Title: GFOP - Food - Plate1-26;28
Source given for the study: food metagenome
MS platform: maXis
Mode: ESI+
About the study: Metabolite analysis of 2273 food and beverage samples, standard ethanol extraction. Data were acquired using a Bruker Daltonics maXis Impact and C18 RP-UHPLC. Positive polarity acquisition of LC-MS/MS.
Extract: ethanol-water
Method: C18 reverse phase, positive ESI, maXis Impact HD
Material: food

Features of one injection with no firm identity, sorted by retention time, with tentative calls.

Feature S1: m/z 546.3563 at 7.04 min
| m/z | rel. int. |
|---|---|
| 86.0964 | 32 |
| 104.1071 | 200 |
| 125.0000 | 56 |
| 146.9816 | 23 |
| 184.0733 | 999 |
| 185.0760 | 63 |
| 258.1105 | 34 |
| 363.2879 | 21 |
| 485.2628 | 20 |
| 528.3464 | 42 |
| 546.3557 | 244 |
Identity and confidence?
Probably LPC 20:3, C28H52NO7P, as [M+H]+.
Peak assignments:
m/z 104.1071 C5H14NO+
m/z 125.0000 C2H6O4P+
m/z 184.0733 C5H15NO4P+
m/z 528.3464 C28H51NO6P+
m/z 546.3557 precursor

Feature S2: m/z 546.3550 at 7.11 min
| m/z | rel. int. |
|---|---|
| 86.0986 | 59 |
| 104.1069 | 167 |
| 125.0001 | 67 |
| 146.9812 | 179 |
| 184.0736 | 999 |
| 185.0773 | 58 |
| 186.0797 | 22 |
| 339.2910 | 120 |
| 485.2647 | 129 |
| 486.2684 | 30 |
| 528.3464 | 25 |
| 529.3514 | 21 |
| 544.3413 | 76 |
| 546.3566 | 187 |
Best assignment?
Probably LPC 20:3, C28H52NO7P, as [M+H]+.
Peak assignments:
m/z 104.1069 C5H14NO+
m/z 125.0001 C2H6O4P+
m/z 184.0736 C5H15NO4P+
m/z 546.3566 precursor

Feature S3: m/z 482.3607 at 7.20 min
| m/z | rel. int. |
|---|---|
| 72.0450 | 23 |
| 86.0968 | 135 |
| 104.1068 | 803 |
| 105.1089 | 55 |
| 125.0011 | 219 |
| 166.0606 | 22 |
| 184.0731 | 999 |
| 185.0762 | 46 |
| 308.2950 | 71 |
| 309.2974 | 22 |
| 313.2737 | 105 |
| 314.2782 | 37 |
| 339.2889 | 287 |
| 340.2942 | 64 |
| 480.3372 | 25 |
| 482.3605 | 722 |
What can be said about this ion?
Probably LPC O-16:0, C24H52NO6P, as [M+H]+.
Peak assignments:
m/z 86.0968 C5H12N+
m/z 104.1068 C5H14NO+
m/z 184.0731 C5H15NO4P+
m/z 313.2737 C19H37O3+
m/z 339.2889 C21H39O3+
m/z 482.3605 precursor

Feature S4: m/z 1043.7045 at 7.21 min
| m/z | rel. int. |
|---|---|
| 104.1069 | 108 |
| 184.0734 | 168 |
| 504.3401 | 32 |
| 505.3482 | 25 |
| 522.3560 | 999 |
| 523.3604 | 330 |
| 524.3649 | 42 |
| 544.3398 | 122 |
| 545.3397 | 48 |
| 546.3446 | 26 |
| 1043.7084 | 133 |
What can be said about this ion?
Ion formula C52H105N2O14P2+; adduct and structure open. Much of the strong signal is not assigned to this ion.

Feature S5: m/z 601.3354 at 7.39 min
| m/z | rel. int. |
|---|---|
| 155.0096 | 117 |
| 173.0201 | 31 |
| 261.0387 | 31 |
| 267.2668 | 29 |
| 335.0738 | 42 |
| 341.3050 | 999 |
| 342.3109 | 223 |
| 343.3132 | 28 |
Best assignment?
Probably LPI 18:0, C27H53O12P, as [M+H]+.
Peak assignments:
m/z 155.0096 C3H8O5P+
m/z 335.0738 C9H20O11P+
m/z 341.3050 C21H41O3+

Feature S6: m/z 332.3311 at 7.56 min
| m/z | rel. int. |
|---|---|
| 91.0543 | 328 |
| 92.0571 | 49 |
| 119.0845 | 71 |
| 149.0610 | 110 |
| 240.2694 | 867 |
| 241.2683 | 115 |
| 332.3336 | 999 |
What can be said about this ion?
Candidate ion formulas, none certain: C23H42N+ (score 0.72, explains 56%). If C23H42N+: peaks explained: 240.2694 C16H34N+, 119.0845 C9H11+, 91.0543 C7H7+.

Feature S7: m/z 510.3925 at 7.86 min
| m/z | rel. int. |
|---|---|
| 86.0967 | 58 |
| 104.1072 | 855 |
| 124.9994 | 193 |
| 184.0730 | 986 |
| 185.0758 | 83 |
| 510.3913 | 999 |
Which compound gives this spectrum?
Probably LPC O-18:0, C26H56NO6P, as [M+H]+.
Peak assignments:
m/z 86.0967 C5H12N+
m/z 104.1072 C5H14NO+
m/z 124.9994 C2H6O4P+
m/z 184.0730 C5H15NO4P+
m/z 510.3913 precursor

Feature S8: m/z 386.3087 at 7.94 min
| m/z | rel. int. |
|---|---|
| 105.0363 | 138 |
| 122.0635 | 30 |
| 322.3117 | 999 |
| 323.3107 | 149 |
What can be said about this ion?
Best ion formula, uncertain: C22H44NO2S+.

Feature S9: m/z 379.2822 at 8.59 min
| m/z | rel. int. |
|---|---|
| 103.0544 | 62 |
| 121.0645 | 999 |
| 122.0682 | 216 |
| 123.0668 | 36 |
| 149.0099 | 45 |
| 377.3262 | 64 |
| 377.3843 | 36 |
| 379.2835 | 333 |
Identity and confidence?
Probably MG 18:1, C21H40O4, as [M+Na]+. This ion alone may not settle the call.
Peak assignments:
m/z 103.0544 C8H7+
m/z 121.0645 C8H9O+
m/z 379.2835 precursor

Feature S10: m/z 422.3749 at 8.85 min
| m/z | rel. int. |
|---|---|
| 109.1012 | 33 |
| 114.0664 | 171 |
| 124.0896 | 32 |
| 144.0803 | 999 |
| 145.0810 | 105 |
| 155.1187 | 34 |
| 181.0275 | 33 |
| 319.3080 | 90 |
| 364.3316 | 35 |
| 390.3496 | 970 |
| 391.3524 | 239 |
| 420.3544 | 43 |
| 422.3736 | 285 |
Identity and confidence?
Fragments with one fitting formula: 144.0803 C10H10N+, 114.0664 C4H8N3O+.

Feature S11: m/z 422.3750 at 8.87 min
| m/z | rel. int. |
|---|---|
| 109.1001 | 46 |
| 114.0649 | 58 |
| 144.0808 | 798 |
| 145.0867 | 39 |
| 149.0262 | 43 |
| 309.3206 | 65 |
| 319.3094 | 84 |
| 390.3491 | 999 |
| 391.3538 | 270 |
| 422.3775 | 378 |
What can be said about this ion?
Candidate ion formulas, none certain: C25H48N3O2+ (score 0.57, explains 63%). Top candidate: [M+H]+ of C25H47N3O2. If C25H48N3O2+: fragments: 390.3491 C24H44N3O+, 319.3094 C21H39N2+, 144.0808 C10H10N+. Losses from the precursor: CH4O to 390.3491.

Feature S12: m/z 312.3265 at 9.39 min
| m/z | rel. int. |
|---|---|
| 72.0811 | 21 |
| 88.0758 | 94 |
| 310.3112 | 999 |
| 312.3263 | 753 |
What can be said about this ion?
Ion formula C20H42NO+; adduct and structure open.

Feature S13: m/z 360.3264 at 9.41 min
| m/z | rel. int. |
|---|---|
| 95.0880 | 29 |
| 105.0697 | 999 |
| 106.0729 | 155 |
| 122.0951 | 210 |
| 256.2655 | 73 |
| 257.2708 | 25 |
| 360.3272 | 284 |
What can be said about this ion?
Ion formula C24H42NO+; adduct and structure open. Class: Fatty Acyls. This scan alone may not settle the call.
Peak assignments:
m/z 105.0697 C8H9+
m/z 360.3272 precursor

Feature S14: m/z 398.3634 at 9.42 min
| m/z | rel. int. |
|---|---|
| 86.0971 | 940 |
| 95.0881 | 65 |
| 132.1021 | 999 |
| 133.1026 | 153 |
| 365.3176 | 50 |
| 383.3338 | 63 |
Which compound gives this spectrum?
[M+H]+ of C24H47NO3; a weak lead is 4-methyl-2-(octadecanoylamino)pentanoic acid, CCCCCCCCCCCCCCCCCC(=O)NC(CC(C)C)C(=O)O or something close to it. Class: Carboxylic acids and derivatives.
Candidates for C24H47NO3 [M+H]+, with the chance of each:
4-methyl-2-(octadecanoylamino)pentanoic acid, CCCCCCCCCCCCCCCCCC(=O)NC(CC(C)C)C(=O)O (36%)
3-methyl-2-(octadecanoylamino)pentanoic acid, CCCCCCCCCCCCCCCCCC(=O)NC(C(=O)O)C(C)CC (5%)
other (59%)
Peak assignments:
m/z 86.0971 C5H12N+
m/z 132.1021 C6H14NO2+

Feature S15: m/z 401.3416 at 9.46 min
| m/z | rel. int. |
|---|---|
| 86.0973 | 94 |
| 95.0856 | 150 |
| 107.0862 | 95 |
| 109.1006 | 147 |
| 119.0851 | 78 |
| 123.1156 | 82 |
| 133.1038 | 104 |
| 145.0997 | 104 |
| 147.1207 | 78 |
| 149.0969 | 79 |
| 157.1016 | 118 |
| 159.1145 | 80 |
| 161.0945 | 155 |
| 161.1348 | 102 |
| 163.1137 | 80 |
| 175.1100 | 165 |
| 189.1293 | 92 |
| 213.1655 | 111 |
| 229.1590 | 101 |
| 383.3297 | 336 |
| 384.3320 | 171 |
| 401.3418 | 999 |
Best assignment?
Losses from the precursor: H2O to 383.3297. Fragments with one fitting formula: 157.1016 C12H13+, 119.0851 C9H11+, 109.1006 C8H13+, 95.0856 C7H11+.

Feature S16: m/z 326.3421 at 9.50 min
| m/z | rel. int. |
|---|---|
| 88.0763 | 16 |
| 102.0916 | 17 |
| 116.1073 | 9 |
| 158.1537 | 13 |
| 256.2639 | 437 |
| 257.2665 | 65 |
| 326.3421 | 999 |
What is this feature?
Ion C21H44NO+, likely [M+H]+ of C21H43NO; structure open. Class: Fatty Acyls.
Candidates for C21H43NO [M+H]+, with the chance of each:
amylamine-C16:0, CCCCCCCCCCCCCCCC(=O)NCCCCC (16%)
N-(3-methylbutyl)hexadecanamide, CCCCCCCCCCCCCCCC(=O)NCCC(C)C (10%)
CCCCCCCCCCCCCCCC(=O)NCC(C)CC (in silico) (6%)
other (68%)
Peak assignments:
m/z 256.2639 C16H34NO+
m/z 326.3421 precursor

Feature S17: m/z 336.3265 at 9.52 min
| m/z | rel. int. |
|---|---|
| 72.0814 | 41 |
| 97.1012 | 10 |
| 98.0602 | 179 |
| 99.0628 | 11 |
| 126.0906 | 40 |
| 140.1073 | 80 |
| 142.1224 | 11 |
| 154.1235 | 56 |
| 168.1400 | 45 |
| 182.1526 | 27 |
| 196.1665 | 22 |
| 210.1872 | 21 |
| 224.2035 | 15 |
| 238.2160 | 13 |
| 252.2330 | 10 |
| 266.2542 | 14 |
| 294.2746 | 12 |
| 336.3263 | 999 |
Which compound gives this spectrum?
A weak lead: FA 18:1 amide of pyrrolidine, C22H41NO, [M+H]+.
Peak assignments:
m/z 72.0814 C4H10N+
m/z 97.1012 C7H13+
m/z 98.0602 C5H8NO+
m/z 126.0906 C7H12NO+
m/z 140.1073 C8H14NO+
m/z 142.1224 C8H16NO+
m/z 154.1235 C9H16NO+
m/z 238.2160 C15H28NO+
m/z 252.2330 C16H30NO+
m/z 336.3263 precursor

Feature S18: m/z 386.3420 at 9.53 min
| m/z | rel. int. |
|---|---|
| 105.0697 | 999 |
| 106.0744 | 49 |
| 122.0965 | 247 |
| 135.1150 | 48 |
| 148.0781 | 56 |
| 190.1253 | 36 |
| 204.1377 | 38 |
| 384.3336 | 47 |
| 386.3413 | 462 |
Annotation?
A weak lead: FA 18:1 amide of phenethylamine, C26H43NO, [M+H]+.
Peak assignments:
m/z 105.0697 C8H9+
m/z 122.0965 C8H12N+
m/z 386.3413 precursor

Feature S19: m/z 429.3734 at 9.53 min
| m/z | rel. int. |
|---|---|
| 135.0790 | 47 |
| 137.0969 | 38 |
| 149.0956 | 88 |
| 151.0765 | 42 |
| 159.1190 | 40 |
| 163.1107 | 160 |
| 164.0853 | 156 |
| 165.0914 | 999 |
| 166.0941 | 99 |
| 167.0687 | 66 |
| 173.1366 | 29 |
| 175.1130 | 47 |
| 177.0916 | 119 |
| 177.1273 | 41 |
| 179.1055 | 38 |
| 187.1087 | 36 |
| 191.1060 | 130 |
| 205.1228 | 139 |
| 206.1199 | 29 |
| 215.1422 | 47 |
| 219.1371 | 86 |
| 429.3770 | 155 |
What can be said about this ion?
Ion C29H49O2+, likely [M+H]+ of C29H48O2; structure open. Class: Prenol lipids.
Candidates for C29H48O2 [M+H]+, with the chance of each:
C=C(C)CCCC(C)CCCC(C)CCCC1(C)CCc2c(C)c(O)c(C)c(C)c2O1 (30%)
C=C(C)C(CCC(C)CCCC(C)C)CCC1(C)CCc2c(C)c(O)c(C)c(C)c2O1 (3%)
other (67%)
Peak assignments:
m/z 149.0956 C10H13O+
m/z 165.0914 C10H13O2+
m/z 177.0916 C11H13O2+
m/z 177.1273 C12H17O+
m/z 191.1060 C12H15O2+
m/z 205.1228 C13H17O2+
m/z 215.1422 C15H19O+
m/z 219.1371 C14H19O2+
m/z 429.3770 precursor

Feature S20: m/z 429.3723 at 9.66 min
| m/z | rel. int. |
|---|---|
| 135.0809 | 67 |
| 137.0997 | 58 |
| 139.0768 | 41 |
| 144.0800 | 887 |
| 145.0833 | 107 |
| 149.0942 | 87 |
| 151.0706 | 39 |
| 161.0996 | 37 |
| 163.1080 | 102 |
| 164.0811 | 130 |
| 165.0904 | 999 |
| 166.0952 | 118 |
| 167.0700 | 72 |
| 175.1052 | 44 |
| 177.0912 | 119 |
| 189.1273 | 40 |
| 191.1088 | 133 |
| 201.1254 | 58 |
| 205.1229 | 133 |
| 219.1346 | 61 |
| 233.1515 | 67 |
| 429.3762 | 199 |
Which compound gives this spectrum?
Ion formula C29H49O2+; adduct and structure open. Much of the strong signal is not assigned to this ion.

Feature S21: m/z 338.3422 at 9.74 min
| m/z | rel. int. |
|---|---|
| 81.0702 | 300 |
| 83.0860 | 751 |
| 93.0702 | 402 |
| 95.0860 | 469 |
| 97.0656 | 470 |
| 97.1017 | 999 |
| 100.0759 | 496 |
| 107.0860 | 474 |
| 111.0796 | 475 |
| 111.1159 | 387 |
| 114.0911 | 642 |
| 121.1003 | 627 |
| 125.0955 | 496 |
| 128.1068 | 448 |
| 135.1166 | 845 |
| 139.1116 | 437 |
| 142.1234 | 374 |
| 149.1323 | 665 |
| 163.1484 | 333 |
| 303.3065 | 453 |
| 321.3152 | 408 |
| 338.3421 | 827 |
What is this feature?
Ion C22H44NO+, likely [M+H]+ of C22H43NO; structure open. Class: Fatty Acyls.
Peak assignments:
m/z 81.0702 C6H9+
m/z 83.0860 C6H11+
m/z 93.0702 C7H9+
m/z 95.0860 C7H11+
m/z 97.0656 C6H9O+
m/z 97.1017 C7H13+
m/z 100.0759 C5H10NO+
m/z 107.0860 C8H11+
m/z 111.0796 C7H11O+
m/z 111.1159 C8H15+
m/z 114.0911 C6H12NO+
m/z 121.1003 C9H13+
m/z 125.0955 C8H13O+
m/z 128.1068 C7H14NO+
m/z 135.1166 C10H15+
m/z 139.1116 C9H15O+
m/z 142.1234 C8H16NO+
m/z 149.1323 C11H17+
m/z 163.1484 C12H19+
m/z 321.3152 C22H41O+
m/z 338.3421 precursor

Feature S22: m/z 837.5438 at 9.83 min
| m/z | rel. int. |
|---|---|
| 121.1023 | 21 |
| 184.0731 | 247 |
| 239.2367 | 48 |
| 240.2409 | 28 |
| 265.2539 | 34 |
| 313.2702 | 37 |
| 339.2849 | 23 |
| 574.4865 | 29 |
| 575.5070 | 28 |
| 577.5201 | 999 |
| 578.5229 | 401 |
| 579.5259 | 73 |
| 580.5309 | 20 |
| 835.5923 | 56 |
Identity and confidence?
Best ion formula, uncertain: C43H80O13P+. The selected precursor is its M+2 isotope peak.
